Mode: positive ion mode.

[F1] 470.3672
100.1115 12 C6H14N+
182.1528 4
209.1637 18 C12H21N2O+
210.1476 14 C12H20NO2+
226.1905 6 C12H24N3O+
326.2795 3
336.2249 5
435.1637 4
435.3305 24 C24H43N4O3+ loss of H2O + NH3
453.3409 100 C24H45N4O4+ loss of NH3
Tentatively O=C1CCCCC(=O)NCCCCCCNC(=O)CCCCC(=O)NCCCCCCN1 (C24H44N4O4, [M+NH4]+). Class: Lactams. Confidence 0.66. Observed at 4.5 min.
Ranked candidates for C24H44N4O4 [M+NH4]+: O=C1CCCCC(=O)NCCCCCCNC(=O)CCCCC(=O)NCCCCCCN1: 66%; none of these: 34%

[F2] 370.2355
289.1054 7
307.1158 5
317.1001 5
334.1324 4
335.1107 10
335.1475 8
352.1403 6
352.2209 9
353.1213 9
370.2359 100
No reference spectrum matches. No confident formula. Observed at 4.0 min.

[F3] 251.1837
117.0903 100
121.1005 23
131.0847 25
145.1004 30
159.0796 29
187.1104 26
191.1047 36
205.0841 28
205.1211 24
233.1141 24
C12H27O5+; most likely C12H26O5 as [M+H]+. No structure assigned. Observed at 4.5 min.

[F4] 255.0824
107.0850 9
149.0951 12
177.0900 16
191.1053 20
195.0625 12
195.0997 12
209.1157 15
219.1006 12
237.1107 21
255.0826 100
The ion is C10H16NaO6+. Observed at 4.5 min.

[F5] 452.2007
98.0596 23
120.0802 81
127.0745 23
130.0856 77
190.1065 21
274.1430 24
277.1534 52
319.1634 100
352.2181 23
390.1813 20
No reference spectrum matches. No confident formula. By mass alone: 130.0856 C6H12NO2+, 127.0745 C7H11O2+, 120.0802 C8H10N+, 98.0596 C5H8NO+. Possible markers: 120.0802 (phenylalanine immonium). Observed at 3.8 min.

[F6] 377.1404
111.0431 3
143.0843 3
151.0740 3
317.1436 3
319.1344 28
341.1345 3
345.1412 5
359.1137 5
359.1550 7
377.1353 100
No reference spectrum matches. No confident formula. By mass alone: 143.0843 C11H11+, 111.0431 C6H7O2+. Observed at 3.4 min.

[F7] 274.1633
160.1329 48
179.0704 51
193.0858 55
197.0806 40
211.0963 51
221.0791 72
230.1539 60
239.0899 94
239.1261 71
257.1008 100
Best ion formula, uncertain: C13H24NO5+. This spectrum alone may not be enough to confirm it. Observed at 3.6 min.

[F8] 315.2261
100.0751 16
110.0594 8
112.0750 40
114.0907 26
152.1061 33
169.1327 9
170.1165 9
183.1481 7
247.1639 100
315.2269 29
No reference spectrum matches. Ranked ion formulas (unconfirmed): C16H31N2O4+ (98% of fragment height). Top candidate: [M+H]+ of C16H30N2O4. Under C16H31N2O4+: fragments: 247.1639 C11H23N2O4+, 183.1481 C10H19N2O+, 170.1165 C9H16NO2+, 169.1327 C9H17N2O+, 152.1061 C9H14NO+, 114.0907 C6H12NO+, 112.0750 C6H10NO+, 110.0594 C6H8NO+, 100.0751 C5H10NO+. Neutral losses: C5H8 to 247.1639. Observed at 3.0 min.

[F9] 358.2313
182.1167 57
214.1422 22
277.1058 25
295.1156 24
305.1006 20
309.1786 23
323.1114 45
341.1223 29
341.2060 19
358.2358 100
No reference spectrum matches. No confident formula. Neutral losses: NH3 to 341.2060. Observed at 3.9 min.

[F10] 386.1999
103.0383 30 C4H7O3+
117.0540 100 C5H9O3+
133.0850 13 C6H13O3+
287.1261 15
305.1005 15
305.1366 17
333.0947 13
333.1312 22
351.1042 23
351.1422 28
Tentatively COC(=O)COCCOCCOCCOCCOCCOCC(=O)O or a related isomer (C15H28O10, [M+NH4]+). Confidence 0.51. Observed at 4.1 min.
Ranked candidates for C15H28O10 [M+NH4]+: COC(=O)COCCOCCOCCOCCOCCOCC(=O)O: 25%; none of these: 75%

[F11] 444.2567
79.0539 9 C6H7+
94.0647 19 C6H8N+
96.0802 100 C6H10N+
114.0906 19 C6H12NO+
345.1321 9
363.1003 10
363.1420 8
391.1361 13
409.1496 15
426.2483 11
Best ion formula, uncertain: C22H38NO8+. Confidence 0.55. Observed at 4.0 min.

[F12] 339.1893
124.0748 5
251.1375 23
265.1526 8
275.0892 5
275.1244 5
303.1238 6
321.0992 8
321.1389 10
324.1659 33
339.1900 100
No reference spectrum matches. No confident formula. By mass alone: 124.0748 C7H10NO+. Observed at 3.3 min.

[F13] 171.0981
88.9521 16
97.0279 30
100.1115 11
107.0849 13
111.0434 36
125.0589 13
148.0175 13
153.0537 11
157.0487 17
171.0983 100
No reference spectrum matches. No confident formula. By mass alone: 125.0589 C7H9O2+, 111.0434 C6H7O2+, 97.0279 C5H5O2+. Observed at 3.1 min.

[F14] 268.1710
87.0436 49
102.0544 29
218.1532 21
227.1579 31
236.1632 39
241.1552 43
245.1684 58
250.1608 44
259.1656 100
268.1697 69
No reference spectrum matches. No confident formula. Neutral losses: H2O to 250.1608. Observed at 3.3 min.

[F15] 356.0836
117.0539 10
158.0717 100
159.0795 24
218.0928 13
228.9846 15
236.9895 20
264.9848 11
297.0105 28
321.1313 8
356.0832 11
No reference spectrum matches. No confident formula. Neutral losses: C3H9N to 297.0105. By mass alone: 117.0539 C5H9O3+. Observed at 4.4 min.

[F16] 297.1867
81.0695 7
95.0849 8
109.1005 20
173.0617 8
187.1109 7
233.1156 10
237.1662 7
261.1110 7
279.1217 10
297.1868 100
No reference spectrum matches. No confident formula. Neutral losses: C2H4O2 to 237.1662. By mass alone: 109.1005 C8H13+, 95.0849 C7H11+, 81.0695 C6H9+. Observed at 4.4 min.

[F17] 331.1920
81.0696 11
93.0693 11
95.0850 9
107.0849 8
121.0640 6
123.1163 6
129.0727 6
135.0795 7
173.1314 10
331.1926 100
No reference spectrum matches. Ranked ion formulas (unconfirmed): C17H31O4S+ (96% of fragment height). By mass alone: 173.1314 C13H17+, 123.1163 C9H15+, 121.0640 C8H9O+, 107.0849 C8H11+, 95.0850 C7H11+, 93.0693 C7H9+, 81.0696 C6H9+. Observed at 4.0 min.

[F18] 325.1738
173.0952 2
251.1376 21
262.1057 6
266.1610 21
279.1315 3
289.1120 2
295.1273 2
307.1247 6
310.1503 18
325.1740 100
Reads as calcium adduct ion (CaC10H29N4O5+). Confidence 0.70. Observed at 3.0 min.

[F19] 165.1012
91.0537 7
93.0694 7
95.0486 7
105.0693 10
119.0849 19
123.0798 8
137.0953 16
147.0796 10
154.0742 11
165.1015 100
C9H13N2O+; most likely C9H12N2O as [M+H]+. No structure assigned. Observed at 4.4 min.

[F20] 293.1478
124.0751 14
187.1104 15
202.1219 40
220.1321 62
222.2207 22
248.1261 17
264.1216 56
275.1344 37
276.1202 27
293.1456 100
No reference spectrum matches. Ranked ion formulas (unconfirmed): C15H21N2O4+ (66% of fragment height). Top candidate: [M+H]+ of C15H20N2O4. Under C15H21N2O4+: assigned ions: 264.1216 C14H18NO4+, 248.1261 C14H18NO3+, 220.1321 C13H18NO2+, 202.1219 C13H16NO+, 187.1104 C13H15O+, 124.0751 C7H10NO+. Neutral losses: CH3NO to 248.1261. Observed at 4.1 min.

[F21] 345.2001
83.0852 17 C6H11+
100.0387 50 C4H6NO2+
100.1114 21 C6H14N+
115.0382 28 C5H7O3+
142.1218 13 C8H16NO+
182.1165 100 C10H16NO2+
199.1437 8 C10H19N2O2+
214.1425 13 C11H20NO3+
281.1481 63 C14H21N2O4+ loss of C2H8O2
313.1742 65 C15H25N2O5+ loss of CH4O
Tentatively COC(=O)CCC(=O)NCCCCCCNC(=O)CCC(=O)OC (C16H28N2O6, [M+H]+). Confidence 0.69. Observed at 4.6 min.
Ranked candidates for C16H28N2O6 [M+H]+: COC(=O)CCC(=O)NCCCCCCNC(=O)CCC(=O)OC: 69%; none of these: 31%

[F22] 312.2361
89.0593 43 C4H9O2+
103.0748 22 C5H11O2+
114.0907 21
133.0852 24 C6H13O3+
147.1008 27 C7H15O3+
162.0900 25
234.1112 23
267.1787 55 C12H27O6+ loss of C2H7N
294.0961 29
294.1320 100
Best ion formula, uncertain: C14H34NO6+. Confidence 0.82. Observed at 3.5 min.

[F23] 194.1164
91.0538 4 C7H7+
107.0485 3 C7H7O+ loss of C4H9NO
117.0692 9 C9H9+ loss of C2H7NO2
134.0594 2 C8H8NO+ loss of C3H8O
135.0432 42 C8H7O2+ loss of C3H9N
149.0785 2
152.1060 8 C9H14NO+ loss of C2H2O
176.0691 4
176.1055 6 C11H14NO+ loss of H2O
194.1163 100 precursor
The ion is C11H16NO2+. Class: Benzene and substituted derivatives. A better scan would help confirm this. Confidence 0.98. Observed at 4.0 min.

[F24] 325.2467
81.0695 8 C6H9+
85.0643 11 C5H9O+
109.0641 9 C7H9O+
114.0907 100 C6H12NO+
127.0746 16 C7H11O2+
131.1171 98 C6H15N2O+
143.1171 4 C7H15N2O+
199.1792 14 C11H23N2O+
257.1844 24 C13H25N2O3+ loss of C5H8
325.2467 73 precursor
C18H33N2O3+; most likely C18H32N2O3 as [M+H]+. No structure assigned. Confidence 0.85. Observed at 3.5 min.

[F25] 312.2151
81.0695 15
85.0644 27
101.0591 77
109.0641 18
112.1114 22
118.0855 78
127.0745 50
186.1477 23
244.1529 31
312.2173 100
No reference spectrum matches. Ranked ion formulas (unconfirmed): C17H30NO4+ (88% of fragment height). Under C17H30NO4+: assigned ions: 244.1529 C12H22NO4+, 186.1477 C10H20NO2+, 127.0745 C7H11O2+, 118.0855 C5H12NO2+, 112.1114 C7H14N+, 109.0641 C7H9O+, 101.0591 C5H9O2+, 85.0644 C5H9O+, 81.0695 C6H9+. Neutral losses: C5H8 to 244.1529. Observed at 4.2 min.

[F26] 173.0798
79.0539 17 C6H7+ loss of C2H6O4
85.0644 100 C5H9O+ loss of C3H4O3
95.0486 40 C6H7O+ loss of C2H6O3
109.0641 13 C7H9O+ loss of CH2O2 + H2O
113.0590 70 C6H9O2+ loss of C2H4O2
122.0185 45
123.0433 88 C7H7O2+ loss of CH6O2
127.0745 81 C7H11O2+ loss of CH2O2
150.0132 85
155.0693 16 C8H11O3+ loss of H2O
C8H13O4+; most likely C8H12O4 as [M+H]+. No structure assigned. Confidence 0.85. Observed at 3.4 min.

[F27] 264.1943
91.0537 44 C7H7+
110.0959 2 C7H12N+
129.0902 3 C7H13O2+
172.1322 24 C9H18NO2+ loss of C7H8
218.0810 2
246.0746 2
246.1101 3
264.1945 100 precursor
C16H26NO2+; most likely C16H26NO2 as [M]+. No structure assigned. Confidence 0.90. Observed at 3.9 min.
Ranked candidates: COC(=O)CCCCC[N+](C)(C)Cc1ccccc1 as [M]+ (in silico): 21%; methyl 6-[benzyl(ethyl)amino]hexanoate, CCN(CCCCCC(=O)OC)Cc1ccccc1 as [M+H]+: 9%; none of these: 70%

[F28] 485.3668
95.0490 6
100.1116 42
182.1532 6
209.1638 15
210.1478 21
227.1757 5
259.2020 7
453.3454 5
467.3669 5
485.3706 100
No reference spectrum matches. Ranked ion formulas (unconfirmed): C25H49N4O5+ (56% of fragment height). By mass alone: 100.1116 C6H14N+. Observed at 4.0 min.

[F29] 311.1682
89.0592 29 C4H9O2+
117.0539 100 C5H9O3+
133.0850 12 C6H13O3+
161.0800 5 C7H13O4+
177.0906 5 C11H13O2+
205.0838 4
247.0932 6
276.0850 8
293.1048 6
293.1453 7
Tentatively COC(=O)COCCOCCOCCOCCOCCO or a related isomer (C13H26O8, [M+H]+). Confidence 0.51. Observed at 3.6 min.
Ranked candidates for C13H26O8 [M+H]+: COC(=O)COCCOCCOCCOCCOCCO: 21%; none of these: 79%

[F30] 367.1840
164.0695 11 C9H10NO2+
196.0966 8
233.1274 22 C13H17N2O2+
257.1156 5 C16H17O3+
285.1117 7
303.1227 8
331.1211 6
335.1216 10
349.1340 17
367.1851 100 precursor
Best ion formula, uncertain: C18H27N2O6+. This spectrum alone may not be enough to confirm it. Confidence 0.52. Observed at 3.1 min.

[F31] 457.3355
100.1117 36 C6H14N+
111.0433 7 C6H7O2+
135.0792 6 C9H11O+
182.1164 21 C10H16NO2+
209.1637 17 C12H21N2O+
214.1428 7 C11H20NO3+
361.1265 6
422.1462 7
425.3112 10
457.3358 100 precursor
Best ion formula, uncertain: C23H45N4O5+. Confidence 0.57. Observed at 3.5 min.

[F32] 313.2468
114.0906 20 C6H12NO+
115.0747 68 C6H11O2+
154.1217 35 C9H16NO+
171.1481 13 C9H19N2O+
176.0557 17
231.1002 12
245.1847 100 C12H25N2O3+ loss of C5H8
249.1095 11
277.1059 11
313.2477 79 precursor
The ion is C17H33N2O3+. A better scan would help confirm this. Confidence 0.97. Observed at 3.6 min.

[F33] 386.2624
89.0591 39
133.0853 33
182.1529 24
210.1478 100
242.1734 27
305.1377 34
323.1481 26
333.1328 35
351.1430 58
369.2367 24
C19H36N3O5+; most likely C19H35N3O5 as [M+H]+. No structure assigned. Observed at 4.6 min.

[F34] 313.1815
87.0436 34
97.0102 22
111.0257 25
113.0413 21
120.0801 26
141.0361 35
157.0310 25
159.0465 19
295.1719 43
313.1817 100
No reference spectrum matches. No confident formula. Neutral losses: H2O to 295.1719. By mass alone: 87.0436 C4H7O2+. Observed at 3.8 min.

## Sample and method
Source given for the study: environmental samples
Instrument: Q Exactive
Sample metadata: bloom: 3; extract: PPL solid-phase extraction; setting: BEAST 2018 mesocosm experiment; material: seawater dissolved organic matter
Data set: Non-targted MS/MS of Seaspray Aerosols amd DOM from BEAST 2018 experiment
Tags: DOM, Seaspray, Aerosol
